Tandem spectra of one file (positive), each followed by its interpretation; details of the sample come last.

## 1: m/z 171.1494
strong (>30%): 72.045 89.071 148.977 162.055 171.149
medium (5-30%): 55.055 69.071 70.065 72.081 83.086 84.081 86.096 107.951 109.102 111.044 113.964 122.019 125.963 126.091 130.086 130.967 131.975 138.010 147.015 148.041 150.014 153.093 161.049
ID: C9H19N2O+; most likely C9H18N2O as [M+H]+. No structure assigned. (p = 0.80). Retention time: 1.6 min.
Peaks:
- 55.055: C4H7+ loss of C5H12N2O
- 69.071: C5H9+ loss of C4H10N2O
- 70.065: C4H8N+ loss of C5H11NO
- 72.045: C3H6NO+ loss of C6H13N
- 72.081: C4H10N+ loss of C5H9NO
- 83.086: C6H11+ loss of C3H8N2O
- 84.081: C5H10N+ loss of C4H9NO
- 86.096: C5H12N+ loss of C4H7NO
- 89.071: C3H9N2O+ loss of C6H10
- 109.102: C8H13+ loss of CH6N2O
- 126.091: C7H12NO+ loss of C2H7N
- 171.149: C9H19N2O+ (precursor)

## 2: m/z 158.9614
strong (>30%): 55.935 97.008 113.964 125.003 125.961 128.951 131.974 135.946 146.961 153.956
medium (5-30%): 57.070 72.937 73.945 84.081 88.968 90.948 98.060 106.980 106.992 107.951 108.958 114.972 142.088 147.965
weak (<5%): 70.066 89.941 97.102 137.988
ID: Reads as inorganic or metal-containing ion. (p = 0.80). Retention time: 1.7 min.

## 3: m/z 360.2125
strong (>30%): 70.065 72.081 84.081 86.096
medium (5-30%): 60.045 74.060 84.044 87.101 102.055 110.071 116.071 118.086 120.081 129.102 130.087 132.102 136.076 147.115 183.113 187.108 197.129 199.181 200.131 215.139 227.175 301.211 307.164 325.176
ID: [M+H]+ of C16H29N3O6; a weak lead is Glu-Ile-Val, CCC(C)C(NC(=O)C(N)CCC(=O)O)C(=O)NC(C(=O)O)C(C)C or something close to it. This scan alone may not settle the call. (p = 0.51). Retention time: 1.7 min.
Peaks:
- 60.045: C2H6NO+
- 70.065: C4H8N+
- 72.081: C4H10N+
- 74.060: C3H8NO+
- 84.044: C4H6NO+
- 84.081: C5H10N+
- 86.096: C5H12N+
- 102.055: C4H8NO2+
- 110.071: C5H8N3+
- 116.071: C5H10NO2+
- 118.086: C5H12NO2+
- 120.081: C8H10N+
- 129.102: C6H13N2O+
- 130.087: C6H12NO2+
- 132.102: C6H14NO2+
- 136.076: C8H10NO+
- 183.113: C9H15N2O2+ loss of C7H15NO4
- 187.108: C8H15N2O3+ loss of C8H15NO3
- 197.129: C10H17N2O2+ loss of C6H13NO4
- 199.181: C11H23N2O+ loss of C5H7NO5
- 215.139: C10H19N2O3+ loss of C6H11NO3
- 227.175: C12H23N2O2+ loss of C4H7NO4
- 301.211: C15H29N2O4+ loss of CHNO2
- 307.164: C16H23N2O4+ loss of 2 H2O + NH3
- 325.176: C16H25N2O5+ loss of H2O + NH3
Candidates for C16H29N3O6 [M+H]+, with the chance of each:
- Glu-Ile-Val, CCC(C)C(NC(=O)C(N)CCC(=O)O)C(=O)NC(C(=O)O)C(C)C: 0.31
- Glu-Leu-Val, CC(C)CC(NC(=O)C(N)CCC(=O)O)C(=O)NC(C(=O)O)C(C)C: 0.08
- other: 0.61

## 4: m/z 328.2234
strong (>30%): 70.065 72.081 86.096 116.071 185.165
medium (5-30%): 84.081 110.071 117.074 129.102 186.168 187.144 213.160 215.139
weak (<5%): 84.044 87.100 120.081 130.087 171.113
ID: [M+H]+ of C16H29N3O4; a weak lead is Leu-Val-Pro, CC(C)CC(N)C(=O)NC(C(=O)N1CCCC1C(=O)O)C(C)C or something close to it. Class: Carboxylic acids and derivatives. (p = 0.52). Retention time: 1.7 min.
Peaks:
- 70.065: C4H8N+
- 72.081: C4H10N+
- 84.081: C5H10N+
- 86.096: C5H12N+
- 110.071: C5H8N3+
- 116.071: C5H10NO2+
- 129.102: C6H13N2O+ loss of C10H17NO3
- 185.165: C10H21N2O+ loss of C6H9NO3
- 187.144: C9H19N2O2+ loss of C7H11NO2
- 213.160: C11H21N2O2+ loss of C5H9NO2
- 215.139: C10H19N2O3+ loss of C6H11NO
Candidates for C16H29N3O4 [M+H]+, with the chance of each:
- Ile-Val-Pro, CCC(C)C(N)C(=O)NC(C(=O)N1CCCC1C(=O)O)C(C)C: 0.10
- Val-Ile-Pro, CCC(C)C(NC(=O)C(N)C(C)C)C(=O)N1CCCC1C(=O)O: 0.08
- Leu-Val-Pro, CC(C)CC(N)C(=O)NC(C(=O)N1CCCC1C(=O)O)C(C)C: 0.06
- Val-Leu-Pro, CC(C)CC(NC(=O)C(N)C(C)C)C(=O)N1CCCC1C(=O)O: 0.04
- other: 0.72

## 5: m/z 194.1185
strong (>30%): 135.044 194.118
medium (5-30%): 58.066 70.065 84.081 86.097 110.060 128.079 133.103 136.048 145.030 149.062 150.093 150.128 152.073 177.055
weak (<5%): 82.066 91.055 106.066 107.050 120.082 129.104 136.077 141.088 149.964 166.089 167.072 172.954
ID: C11H16NO2+; most likely C11H15NO2 as [M+H]+. No structure assigned. (p = 0.77). Retention time: 1.8 min.
Peaks:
- 58.066: C3H8N+ loss of C8H8O2
- 70.065: C4H8N+ loss of C7H8O2
- 82.066: C5H8N+ loss of C6H8O2
- 84.081: C5H10N+ loss of C6H6O2
- 86.097: C5H12N+ loss of C6H4O2
- 91.055: C7H7+ loss of C4H9NO2
- 106.066: C7H8N+ loss of C4H8O2
- 107.050: C7H7O+ loss of C4H9NO
- 110.060: C6H8NO+ loss of C5H8O
- 135.044: C8H7O2+ loss of C3H9N
- 150.128: C10H16N+ loss of CO2
- 194.118: C11H16NO2+ (precursor)

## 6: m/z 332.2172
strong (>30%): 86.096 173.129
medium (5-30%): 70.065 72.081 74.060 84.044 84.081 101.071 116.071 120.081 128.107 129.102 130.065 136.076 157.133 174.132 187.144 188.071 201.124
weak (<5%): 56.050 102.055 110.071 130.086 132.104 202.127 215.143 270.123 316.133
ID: C15H30N3O5+; most likely C15H29N3O5 as [M+H]+. No structure assigned. (p = 0.95). Retention time: 1.8 min.
Peaks:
- 70.065: C4H8N+
- 72.081: C4H10N+
- 74.060: C3H8NO+
- 84.044: C4H6NO+
- 84.081: C5H10N+
- 86.096: C5H12N+
- 101.071: C4H9N2O+
- 102.055: C4H8NO2+
- 110.071: C5H8N3+
- 116.071: C5H10NO2+
- 120.081: C8H10N+
- 128.107: C7H14NO+
- 129.102: C6H13N2O+
- 130.065: C9H8N+
- 130.086: C6H12NO2+
- 136.076: C8H10NO+ loss of C7H20N2O4
- 157.133: C8H17N2O+ loss of C7H13NO4
- 173.129: C8H17N2O2+ loss of C7H13NO3
- 187.144: C9H19N2O2+ loss of C6H11NO3
- 201.124: C9H17N2O3+ loss of C6H13NO2
Candidates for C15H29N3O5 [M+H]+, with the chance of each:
- Thr-Val-Leu, CC(C)CC(NC(=O)C(NC(=O)C(N)C(C)O)C(C)C)C(=O)O: 0.20
- Thr-Val-Ile, CCC(C)C(NC(=O)C(NC(=O)C(N)C(C)O)C(C)C)C(=O)O: 0.14
- other: 0.66

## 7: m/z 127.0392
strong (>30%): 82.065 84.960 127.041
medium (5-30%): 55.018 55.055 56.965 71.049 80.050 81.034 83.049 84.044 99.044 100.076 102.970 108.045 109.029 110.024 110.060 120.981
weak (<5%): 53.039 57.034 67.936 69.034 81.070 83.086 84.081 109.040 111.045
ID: Mass differences fit H2O to 109.029, CO to 99.044, CH2O2 to 81.034. By mass alone: 57.034 C3H5O+, 55.055 C4H7+, 55.018 C3H3O+, 53.039 C4H5+. No confident formula. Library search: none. Retention time: 1.7 min.

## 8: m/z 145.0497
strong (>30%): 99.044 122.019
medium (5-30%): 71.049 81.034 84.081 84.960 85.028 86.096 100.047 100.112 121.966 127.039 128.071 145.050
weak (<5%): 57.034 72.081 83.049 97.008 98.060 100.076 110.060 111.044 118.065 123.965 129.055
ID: Mass differences fit H2O to 127.039, CH2O2 to 99.044, CH2O2 + H2O to 81.034, C2H2O3 to 71.049. By mass alone: 85.028 C4H5O2+. No confident formula. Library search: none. Retention time: 1.8 min.

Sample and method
Organism: Mus musculus
Mass spectrometer: Q-Exactive
Study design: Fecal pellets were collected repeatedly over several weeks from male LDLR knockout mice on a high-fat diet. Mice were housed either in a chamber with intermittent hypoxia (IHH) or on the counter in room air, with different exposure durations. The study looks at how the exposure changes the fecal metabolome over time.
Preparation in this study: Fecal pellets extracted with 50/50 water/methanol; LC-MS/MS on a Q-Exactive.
Medium: high-fat diet
Setting: In chamber
Dose: 4 weeks
Latitude and longitude as deposited: 32.84 N, 117.26 W
Cage: 10
Material: feces
Extract: 50/50 water/methanol
Treatment: intermittent hypoxia (IHH)
Genotype: LDLR knockout
Time: collection 1
Data set: Mouse Fecal Metabolites
Keywords: Mouse, Fecal, Feces
MassIVE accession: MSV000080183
